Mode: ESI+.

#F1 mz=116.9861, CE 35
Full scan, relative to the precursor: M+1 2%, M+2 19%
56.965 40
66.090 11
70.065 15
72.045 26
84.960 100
Reads as inorganic or metal-containing ion. A better scan would help confirm this. Retention time: 483 s.

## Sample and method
Sample origin: Vibrio cholerae
Acquired on: Thermo Fusion Orbitrap
Sample metadata: method: rp pos; material: bacterial cells; strain: N16961 background; sample source: Bacterial origin; factor: mutanat
Title: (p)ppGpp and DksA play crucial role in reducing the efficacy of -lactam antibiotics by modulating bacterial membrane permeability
